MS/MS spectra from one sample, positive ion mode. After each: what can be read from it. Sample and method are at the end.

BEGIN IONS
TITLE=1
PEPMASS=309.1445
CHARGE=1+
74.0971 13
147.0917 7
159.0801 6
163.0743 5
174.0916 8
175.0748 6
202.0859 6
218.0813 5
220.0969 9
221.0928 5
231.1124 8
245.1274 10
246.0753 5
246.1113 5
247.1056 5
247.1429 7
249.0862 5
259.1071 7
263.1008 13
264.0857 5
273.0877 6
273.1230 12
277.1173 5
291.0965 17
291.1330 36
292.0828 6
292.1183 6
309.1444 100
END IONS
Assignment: The ion is C15H21N2O5+. Eluted at 1.6 min.

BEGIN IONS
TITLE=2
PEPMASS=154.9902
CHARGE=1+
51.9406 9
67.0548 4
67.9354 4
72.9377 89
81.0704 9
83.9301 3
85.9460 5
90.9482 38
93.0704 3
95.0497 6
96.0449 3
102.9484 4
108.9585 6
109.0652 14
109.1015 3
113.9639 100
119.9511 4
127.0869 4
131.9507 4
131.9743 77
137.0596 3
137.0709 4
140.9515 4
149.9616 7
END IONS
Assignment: Likely inorganic or metal-containing ion. Eluted at 1.6 min.

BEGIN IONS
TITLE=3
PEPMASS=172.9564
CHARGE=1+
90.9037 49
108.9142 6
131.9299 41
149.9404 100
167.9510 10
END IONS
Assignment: Likely inorganic or metal-containing ion. Eluted at 1.6 min.

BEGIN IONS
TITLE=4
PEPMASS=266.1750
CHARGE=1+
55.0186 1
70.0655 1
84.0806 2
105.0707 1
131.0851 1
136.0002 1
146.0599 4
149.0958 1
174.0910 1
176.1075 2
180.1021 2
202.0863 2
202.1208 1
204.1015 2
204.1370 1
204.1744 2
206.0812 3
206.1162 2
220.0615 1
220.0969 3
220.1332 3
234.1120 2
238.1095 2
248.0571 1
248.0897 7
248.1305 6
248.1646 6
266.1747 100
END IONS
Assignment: Ion formula probably C15H24NO3+. Eluted at 1.6 min.

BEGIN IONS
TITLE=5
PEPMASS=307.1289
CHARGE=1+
74.0970 52 C4H12N+
110.0603 5 C6H8NO+
122.0603 10 C7H8NO+
124.0758 14 C7H10NO+
145.1009 6 C11H13+
159.0800 4 C11H11O+
170.0809 12 C8H12NO3+
173.0965 4 C12H13O+
186.0757 7 C8H12NO4+
201.0548 6 C12H9O3+
215.0706 6 C13H11O3+
218.1171 4
219.1133 12 C12H15N2O2+
221.0232 9
243.1083 4
245.1290 9 C14H17N2O2+
247.1073 6
261.0788 4
261.1219 10
262.1068 4
263.1390 11 C14H19N2O3+
271.1054 5
275.1036 7 C14H15N2O4+
289.0788 9
289.1180 31
289.1549 8
290.1006 4
307.1291 100 C15H19N2O5+ (precursor)
END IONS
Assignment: Ion formula probably C15H19N2O5+. Eluted at 1.6 min.

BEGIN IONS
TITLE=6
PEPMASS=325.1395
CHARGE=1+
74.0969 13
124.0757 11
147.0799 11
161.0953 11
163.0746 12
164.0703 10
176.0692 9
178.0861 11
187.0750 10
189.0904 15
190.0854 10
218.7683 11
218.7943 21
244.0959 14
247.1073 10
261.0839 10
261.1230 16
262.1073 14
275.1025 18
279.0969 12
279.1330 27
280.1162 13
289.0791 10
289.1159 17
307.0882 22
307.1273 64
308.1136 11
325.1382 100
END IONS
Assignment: Neutral losses: NH3 to 308.1136, CH2O2 + H2O to 261.1230. By mass alone: 124.0757 C7H10NO+, 74.0969 C4H12N+. Eluted at 1.6 min.

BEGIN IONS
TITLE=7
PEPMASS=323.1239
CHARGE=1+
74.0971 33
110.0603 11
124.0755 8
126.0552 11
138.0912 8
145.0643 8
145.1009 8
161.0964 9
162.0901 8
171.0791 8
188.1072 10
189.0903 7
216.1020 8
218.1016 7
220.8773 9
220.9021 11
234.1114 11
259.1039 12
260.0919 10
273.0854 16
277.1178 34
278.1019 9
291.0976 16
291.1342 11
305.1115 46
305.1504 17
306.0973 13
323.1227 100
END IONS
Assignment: Ion formula probably C15H19N2O6+. This scan alone may not settle the call. Eluted at 1.6 min.

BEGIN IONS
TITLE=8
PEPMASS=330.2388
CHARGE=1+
57.0707 6 C4H9+
74.0971 100 C4H12N+
100.0760 4
111.0445 6 C6H7O2+
112.0760 14 C6H10NO+
114.0918 7 C6H12NO+
124.0759 4 C7H10NO+
128.0710 10 C6H10NO2+
130.0868 3
138.0555 3
140.0715 6 C7H10NO2+
187.0752 4
194.1173 5
204.1006 5
212.1283 5 C11H18NO3+
219.2420 8
219.2676 6
222.1132 12
240.1229 71
257.1494 31 C12H21N2O4+
312.1055 7
END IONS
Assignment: The ion is C16H32N3O4+. This scan alone may not settle the call. Eluted at 1.7 min.

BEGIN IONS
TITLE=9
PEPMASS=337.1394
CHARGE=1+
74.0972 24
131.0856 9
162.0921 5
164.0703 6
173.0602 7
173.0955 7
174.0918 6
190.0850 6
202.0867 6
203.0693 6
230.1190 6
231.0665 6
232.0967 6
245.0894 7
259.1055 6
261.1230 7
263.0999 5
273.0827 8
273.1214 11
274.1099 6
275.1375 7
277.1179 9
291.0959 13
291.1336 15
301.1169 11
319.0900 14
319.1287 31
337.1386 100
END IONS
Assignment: Ion formula probably C16H21N2O6+. Eluted at 1.7 min.

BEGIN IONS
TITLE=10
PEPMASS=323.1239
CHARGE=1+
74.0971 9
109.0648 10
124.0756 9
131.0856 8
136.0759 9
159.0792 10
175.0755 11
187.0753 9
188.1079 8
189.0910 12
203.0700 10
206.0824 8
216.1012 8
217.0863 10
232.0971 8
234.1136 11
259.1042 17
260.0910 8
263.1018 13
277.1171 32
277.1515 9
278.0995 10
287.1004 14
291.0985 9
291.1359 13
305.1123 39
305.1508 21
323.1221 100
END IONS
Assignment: Neutral losses: CH4O to 291.0985. By mass alone: 136.0759 C8H10NO+, 131.0856 C10H11+, 124.0756 C7H10NO+, 109.0648 C7H9O+, 74.0971 C4H12N+. Often a marker: 136.0759 (tyrosine immonium); isomers are possible. Eluted at 1.8 min.

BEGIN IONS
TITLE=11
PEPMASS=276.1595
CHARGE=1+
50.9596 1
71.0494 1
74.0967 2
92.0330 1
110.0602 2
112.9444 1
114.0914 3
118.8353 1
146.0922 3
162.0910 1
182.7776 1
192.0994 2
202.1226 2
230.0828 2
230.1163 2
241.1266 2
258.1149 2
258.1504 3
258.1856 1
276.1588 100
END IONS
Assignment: Ion formula probably C16H22NO3+. Eluted at 1.8 min.

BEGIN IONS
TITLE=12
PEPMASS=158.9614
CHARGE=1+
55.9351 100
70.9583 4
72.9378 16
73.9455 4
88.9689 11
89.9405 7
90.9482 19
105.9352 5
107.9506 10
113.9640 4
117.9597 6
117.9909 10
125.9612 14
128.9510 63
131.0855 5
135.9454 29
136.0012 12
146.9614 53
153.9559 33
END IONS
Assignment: Likely inorganic or metal-containing ion. Eluted at 1.8 min.

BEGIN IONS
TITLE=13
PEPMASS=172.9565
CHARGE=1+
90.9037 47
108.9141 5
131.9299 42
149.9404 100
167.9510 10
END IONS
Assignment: Likely inorganic or metal-containing ion. Eluted at 1.8 min.

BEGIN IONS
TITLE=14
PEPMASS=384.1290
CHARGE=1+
57.0705 8 C4H9+
74.0970 100 C4H12N+
79.0986 5
110.0607 6 C6H8NO+
121.0735 5
159.0796 6
189.0526 5
260.0903 7
302.1018 9
320.1143 7 C16H18NO6+
348.1116 12
349.0931 6 C17H17O8+
366.0779 8
366.1229 12
375.9029 7
END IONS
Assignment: Ion formula probably C17H22NO9+. This scan alone may not settle the call. Eluted at 1.8 min.

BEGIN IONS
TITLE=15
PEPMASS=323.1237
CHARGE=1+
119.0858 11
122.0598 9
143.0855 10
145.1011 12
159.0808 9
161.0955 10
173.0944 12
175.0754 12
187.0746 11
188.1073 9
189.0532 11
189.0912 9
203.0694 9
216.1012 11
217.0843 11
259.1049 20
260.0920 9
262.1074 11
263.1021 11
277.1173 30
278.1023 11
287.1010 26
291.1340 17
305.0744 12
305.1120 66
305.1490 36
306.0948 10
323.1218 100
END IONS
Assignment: Neutral losses: CH3NO to 278.1023. By mass alone: 145.1011 C11H13+, 143.0855 C11H11+, 119.0858 C9H11+. Eluted at 1.9 min.

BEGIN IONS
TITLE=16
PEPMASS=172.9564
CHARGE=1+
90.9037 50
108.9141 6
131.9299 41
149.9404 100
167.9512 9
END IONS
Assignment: Likely inorganic or metal-containing ion. Eluted at 1.9 min.

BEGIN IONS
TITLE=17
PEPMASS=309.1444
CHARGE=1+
119.0853 9 C9H11+
124.0758 10 C7H10NO+
135.0804 10 C9H11O+
145.1013 9 C11H13+
147.0798 11
157.1006 10
159.0804 11 C11H11O+
162.0910 9 C10H12NO+
173.0958 13 C12H13O+
174.0919 9 C11H12NO+
175.0754 17 C11H11O2+
176.1068 9 C11H14NO+
202.0863 14 C12H12NO2+
203.0697 13
217.0858 17 C13H13O3+
219.0527 25 C11H9NO4+•
231.1120 15
245.0816 10 C14H13O4+
259.1071 10
263.1009 18
263.1375 12
273.1217 11
277.1173 15
277.1530 11
291.0958 33
291.1329 37
292.1165 8
309.1436 100 C15H21N2O5+ (precursor)
END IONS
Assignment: The ion is C15H21N2O5+. This scan alone may not settle the call. Eluted at 1.9 min.

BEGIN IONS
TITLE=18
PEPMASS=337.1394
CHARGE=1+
69.0341 9 C4H5O+
74.0971 18 C4H12N+
110.0607 10 C6H8NO+
121.0654 9 C8H9O+
131.0858 14 C10H11+
135.0806 9 C9H11O+
145.1007 10 C11H13+
159.0809 14 C11H11O+
164.0699 11
171.0805 9 C12H11O+
173.0594 9 C11H9O2+
175.0752 11 C11H11O2+
187.0753 10 C12H11O2+
199.0752 9 C13H11O2+
201.0911 16 C13H13O2+
203.0703 10 C12H11O3+
229.0855 9
245.0846 17
273.1189 10
277.1166 19
291.0929 18
291.1318 19
305.1139 11 C15H17N2O5+
319.0894 16
319.1277 57
319.1693 13
320.1173 15
337.1384 100 C16H21N2O6+ (precursor)
END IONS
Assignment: Ion formula probably C16H21N2O6+. Eluted at 1.9 min.

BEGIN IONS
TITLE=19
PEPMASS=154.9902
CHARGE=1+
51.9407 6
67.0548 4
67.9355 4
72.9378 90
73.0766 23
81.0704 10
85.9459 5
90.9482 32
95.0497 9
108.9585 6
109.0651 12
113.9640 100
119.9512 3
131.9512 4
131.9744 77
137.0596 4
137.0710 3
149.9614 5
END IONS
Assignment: Likely inorganic or metal-containing ion. Eluted at 1.9 min.

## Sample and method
Source given for the study: environmental samples
Mass spectrometer: Q Exactive
Material: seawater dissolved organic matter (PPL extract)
Method: LC-MS/MS positive mode, Q Exactive
Setting: shipboard incubation experiment
Dataset: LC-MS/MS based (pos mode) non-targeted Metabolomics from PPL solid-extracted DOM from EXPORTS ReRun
